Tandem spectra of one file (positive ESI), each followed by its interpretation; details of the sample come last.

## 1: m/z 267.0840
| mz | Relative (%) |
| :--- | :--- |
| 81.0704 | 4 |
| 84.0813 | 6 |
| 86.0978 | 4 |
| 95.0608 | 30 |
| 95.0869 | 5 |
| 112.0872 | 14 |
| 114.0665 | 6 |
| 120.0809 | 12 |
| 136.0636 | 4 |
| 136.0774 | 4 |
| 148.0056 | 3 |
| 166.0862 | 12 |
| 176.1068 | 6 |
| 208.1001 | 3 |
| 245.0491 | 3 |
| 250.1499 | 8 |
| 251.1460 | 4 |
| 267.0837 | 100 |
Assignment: Fragments with one fitting formula: 120.0809 C8H10N+, 114.0665 C4H8N3O+, 112.0872 C5H10N3+, 95.0608 C5H7N2+, 84.0813 C5H10N+, 81.0704 C6H9+. Commonly read as 120.0809 (phenylalanine immonium), 84.0813 (lysine or pipecolate immonium), though other structures fit. Retention time: 74 s.

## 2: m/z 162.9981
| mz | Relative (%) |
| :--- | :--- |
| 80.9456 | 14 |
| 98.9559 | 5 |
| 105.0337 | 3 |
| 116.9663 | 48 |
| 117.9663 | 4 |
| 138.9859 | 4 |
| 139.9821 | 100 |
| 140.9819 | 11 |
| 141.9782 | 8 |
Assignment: Likely inorganic or metal-containing ion. Estimated probability 0.80. Retention time: 75 s.

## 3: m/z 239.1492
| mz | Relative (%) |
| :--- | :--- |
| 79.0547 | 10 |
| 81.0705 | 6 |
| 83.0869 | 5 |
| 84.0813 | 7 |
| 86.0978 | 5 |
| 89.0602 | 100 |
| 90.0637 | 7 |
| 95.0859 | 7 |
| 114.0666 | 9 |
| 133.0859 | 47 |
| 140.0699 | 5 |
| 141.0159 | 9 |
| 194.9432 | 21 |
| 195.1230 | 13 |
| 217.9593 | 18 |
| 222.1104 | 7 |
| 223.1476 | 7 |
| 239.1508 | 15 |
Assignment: [M+H]+ of C10H22O6; probably pentaethylene glycol, OCCOCCOCCOCCOCCO or a near isomer. Estimated probability 0.75. Retention time: 75 s.
Peaks:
- 79.0547 = C6H7+ loss of C4H16O6
- 81.0705 = C6H9+ loss of C4H14O6
- 89.0602 = C4H9O2+ loss of C6H14O4
- 95.0859 = C7H11+ loss of C3H12O6
- 133.0859 = C6H13O3+ loss of C4H10O3
- 195.1230 = C8H19O5+ loss of C2H4O
- 239.1508 = C10H23O6+ precursor
Possible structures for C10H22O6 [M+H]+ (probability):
- 48% pentaethylene glycol, OCCOCCOCCOCCOCCO
- 52% none of these

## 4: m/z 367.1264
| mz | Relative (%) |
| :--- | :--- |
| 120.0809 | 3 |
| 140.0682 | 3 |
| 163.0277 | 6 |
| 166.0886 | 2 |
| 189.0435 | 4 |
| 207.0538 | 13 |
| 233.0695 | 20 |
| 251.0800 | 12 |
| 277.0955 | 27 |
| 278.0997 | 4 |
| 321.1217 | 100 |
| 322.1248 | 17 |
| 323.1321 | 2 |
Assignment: Candidate ion formulas, none certain: C18H20N2NaO5+ (75% of fragment height). Precursor loses CH2O2 to 321.1217. Retention time: 76 s.

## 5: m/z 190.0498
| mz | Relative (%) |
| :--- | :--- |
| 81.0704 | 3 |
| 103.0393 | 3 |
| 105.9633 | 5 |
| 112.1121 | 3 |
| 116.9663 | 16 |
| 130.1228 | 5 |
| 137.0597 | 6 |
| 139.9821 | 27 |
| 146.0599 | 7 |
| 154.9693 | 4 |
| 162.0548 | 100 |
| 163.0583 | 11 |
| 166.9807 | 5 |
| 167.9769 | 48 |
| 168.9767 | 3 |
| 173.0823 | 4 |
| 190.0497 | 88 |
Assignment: [M+H]+ of C10H7NO3, probably Kynurenic acid, O=C(O)c1cc(=O)c2ccccc2[nH]1. Retention time: 76 s.

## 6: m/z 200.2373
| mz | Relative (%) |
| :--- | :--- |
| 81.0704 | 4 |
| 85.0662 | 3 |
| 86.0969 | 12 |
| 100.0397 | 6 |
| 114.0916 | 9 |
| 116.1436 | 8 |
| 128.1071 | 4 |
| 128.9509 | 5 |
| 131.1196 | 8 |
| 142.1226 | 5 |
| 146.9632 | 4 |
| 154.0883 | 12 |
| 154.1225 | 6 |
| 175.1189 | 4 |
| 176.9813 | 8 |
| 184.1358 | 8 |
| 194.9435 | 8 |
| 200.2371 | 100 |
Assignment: Likely inorganic or metal-containing ion. A better scan would help confirm this. Estimated probability 0.78. Retention time: 77 s.

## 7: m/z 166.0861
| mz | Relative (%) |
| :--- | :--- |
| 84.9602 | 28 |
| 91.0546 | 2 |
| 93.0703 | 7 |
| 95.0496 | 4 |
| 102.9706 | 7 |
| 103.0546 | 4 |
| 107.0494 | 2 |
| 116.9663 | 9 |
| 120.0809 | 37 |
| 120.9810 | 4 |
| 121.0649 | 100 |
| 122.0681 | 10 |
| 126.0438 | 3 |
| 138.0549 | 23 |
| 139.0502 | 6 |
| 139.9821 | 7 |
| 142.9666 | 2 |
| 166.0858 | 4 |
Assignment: Ion C9H12NO2+, likely [M+H]+ of C9H11NO2; structure open. Estimated probability 0.80. Retention time: 77 s.
Peaks:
- 93.0703 = C7H9+ loss of C2H3NO2
- 95.0496 = C6H7O+ loss of C3H5NO
- 120.0809 = C8H10N+ loss of CH2O2
- 121.0649 = C8H9O+ loss of CH3NO
- 138.0549 = C7H8NO2+ loss of C2H4
- 166.0858 = C9H12NO2+ precursor
Possible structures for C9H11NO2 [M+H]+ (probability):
- 27% Phenylalanine, NC(Cc1ccccc1)C(=O)O
- 3% N-Formyltyramine, O=CNCCc1ccc(O)cc1
- 70% none of these

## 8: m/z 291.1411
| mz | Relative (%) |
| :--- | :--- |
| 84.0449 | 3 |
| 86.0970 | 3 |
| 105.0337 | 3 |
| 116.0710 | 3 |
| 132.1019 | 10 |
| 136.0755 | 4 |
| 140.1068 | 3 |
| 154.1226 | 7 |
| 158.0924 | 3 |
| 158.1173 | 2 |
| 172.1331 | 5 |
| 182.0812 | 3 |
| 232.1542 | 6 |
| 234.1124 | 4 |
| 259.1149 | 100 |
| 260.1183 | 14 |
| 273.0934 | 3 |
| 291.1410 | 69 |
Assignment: Ion C11H24NaO7+, likely [M+Na]+ of C11H24O7; structure open. This ion alone may not settle the call. Estimated probability 0.78. Retention time: 77 s.
Peaks:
- 259.1149 = C10H20NaO6+ loss of CH4O
- 291.1410 = C11H24NaO7+ precursor

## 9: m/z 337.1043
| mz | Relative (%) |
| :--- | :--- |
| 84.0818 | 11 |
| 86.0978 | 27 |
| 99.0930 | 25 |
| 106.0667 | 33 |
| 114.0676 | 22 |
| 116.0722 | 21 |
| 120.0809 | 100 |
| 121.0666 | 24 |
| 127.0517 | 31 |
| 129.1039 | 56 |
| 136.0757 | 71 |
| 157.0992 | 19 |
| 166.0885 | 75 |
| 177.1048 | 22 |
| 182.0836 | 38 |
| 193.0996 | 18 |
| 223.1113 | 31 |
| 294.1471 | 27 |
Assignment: Fragments with one fitting formula: 120.0809 C8H10N+. Commonly read as 120.0809 (phenylalanine immonium), though other structures fit. Retention time: 78 s.

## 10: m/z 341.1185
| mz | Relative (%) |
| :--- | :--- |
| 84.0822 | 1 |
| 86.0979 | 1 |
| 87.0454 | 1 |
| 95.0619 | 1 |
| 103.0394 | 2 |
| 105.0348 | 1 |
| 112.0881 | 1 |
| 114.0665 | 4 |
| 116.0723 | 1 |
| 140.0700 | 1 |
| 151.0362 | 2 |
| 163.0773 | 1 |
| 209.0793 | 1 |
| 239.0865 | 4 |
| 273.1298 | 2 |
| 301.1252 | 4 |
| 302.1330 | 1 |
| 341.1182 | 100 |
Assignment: Fragments with one fitting formula: 114.0665 C4H8N3O+, 103.0394 C4H7O3+. Retention time: 78 s.

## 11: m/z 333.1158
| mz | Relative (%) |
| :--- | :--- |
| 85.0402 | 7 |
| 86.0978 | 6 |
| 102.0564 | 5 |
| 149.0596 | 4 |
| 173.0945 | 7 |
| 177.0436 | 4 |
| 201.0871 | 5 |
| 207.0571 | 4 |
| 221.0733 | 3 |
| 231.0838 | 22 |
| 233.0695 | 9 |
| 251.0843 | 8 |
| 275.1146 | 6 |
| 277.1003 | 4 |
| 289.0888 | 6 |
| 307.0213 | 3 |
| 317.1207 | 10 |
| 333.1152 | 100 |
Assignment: Likely metal adduct ion. Estimated probability 0.55. Retention time: 78 s.

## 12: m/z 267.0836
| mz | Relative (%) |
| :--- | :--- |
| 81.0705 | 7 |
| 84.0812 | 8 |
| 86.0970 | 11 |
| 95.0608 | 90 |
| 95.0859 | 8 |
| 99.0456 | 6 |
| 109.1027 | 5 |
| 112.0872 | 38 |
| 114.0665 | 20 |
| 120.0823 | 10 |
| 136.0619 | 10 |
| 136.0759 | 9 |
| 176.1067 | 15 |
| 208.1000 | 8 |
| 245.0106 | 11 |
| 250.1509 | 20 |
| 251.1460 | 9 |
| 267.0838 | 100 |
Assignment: Candidate ion formulas, none certain: C9H11N6O4+ (50% of fragment height). Fragments with one fitting formula: 136.0759 C8H10NO+, 136.0619 C5H6N5+, 114.0665 C4H8N3O+, 112.0872 C5H10N3+, 95.0859 C7H11+, 81.0705 C6H9+. Retention time: 81 s.

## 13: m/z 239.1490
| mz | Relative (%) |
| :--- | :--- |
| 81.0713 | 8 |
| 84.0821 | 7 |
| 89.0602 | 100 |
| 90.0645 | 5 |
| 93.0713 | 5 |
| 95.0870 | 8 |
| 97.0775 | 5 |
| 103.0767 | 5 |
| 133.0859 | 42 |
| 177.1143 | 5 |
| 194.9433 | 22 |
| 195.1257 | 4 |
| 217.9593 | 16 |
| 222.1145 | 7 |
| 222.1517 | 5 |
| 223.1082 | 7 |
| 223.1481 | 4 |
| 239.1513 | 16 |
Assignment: [M+H]+ of C10H22O6; probably pentaethylene glycol, OCCOCCOCCOCCOCCO or a near isomer. Estimated probability 0.75. Retention time: 81 s.
Peaks:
- 89.0602 = C4H9O2+ loss of C6H14O4
- 133.0859 = C6H13O3+ loss of C4H10O3
- 239.1513 = C10H23O6+ precursor
Possible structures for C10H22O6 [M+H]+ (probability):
- 48% pentaethylene glycol, OCCOCCOCCOCCOCCO
- 52% none of these

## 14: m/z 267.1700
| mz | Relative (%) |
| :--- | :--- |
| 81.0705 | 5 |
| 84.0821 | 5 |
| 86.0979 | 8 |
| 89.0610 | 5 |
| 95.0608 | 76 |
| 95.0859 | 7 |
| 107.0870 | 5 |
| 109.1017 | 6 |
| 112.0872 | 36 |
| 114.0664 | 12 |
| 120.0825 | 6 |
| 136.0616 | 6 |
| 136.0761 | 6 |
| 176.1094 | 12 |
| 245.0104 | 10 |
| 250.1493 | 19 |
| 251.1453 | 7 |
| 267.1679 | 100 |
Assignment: Fragments with one fitting formula: 136.0761 C8H10NO+, 109.1017 C8H13+, 95.0859 C7H11+, 95.0608 C5H7N2+, 81.0705 C6H9+. Retention time: 81 s.

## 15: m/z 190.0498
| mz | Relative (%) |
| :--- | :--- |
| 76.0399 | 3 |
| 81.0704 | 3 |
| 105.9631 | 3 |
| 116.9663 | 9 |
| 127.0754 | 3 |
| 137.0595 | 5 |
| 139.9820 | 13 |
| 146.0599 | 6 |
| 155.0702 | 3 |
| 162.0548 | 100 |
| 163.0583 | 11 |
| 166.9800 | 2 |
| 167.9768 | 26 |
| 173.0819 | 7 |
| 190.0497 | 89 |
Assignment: [M+H]+ of C10H7NO3, probably Kynurenic acid, O=C(O)c1cc(=O)c2ccccc2[nH]1. Likely class: Quinolines and derivatives. Estimated probability 0.75. Retention time: 82 s.
Peaks:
- 146.0599 = C9H8NO+ loss of CO2
- 162.0548 = C9H8NO2+ loss of CO
- 190.0497 = C10H8NO3+ precursor
Possible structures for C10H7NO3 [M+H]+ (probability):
- 75% Kynurenic acid, O=C(O)c1cc(=O)c2ccccc2[nH]1
- 25% none of these

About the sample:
Organism or sample type: Homo sapiens
Mass spectrometer: Q Exactive
Preparation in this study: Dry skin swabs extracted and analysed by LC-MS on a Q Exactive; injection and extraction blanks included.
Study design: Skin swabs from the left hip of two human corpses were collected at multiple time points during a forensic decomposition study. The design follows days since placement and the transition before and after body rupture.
Run details: clinical group: post rupture; time: 18 days since placement; material: skin swab, left hip (dry swab)
Title: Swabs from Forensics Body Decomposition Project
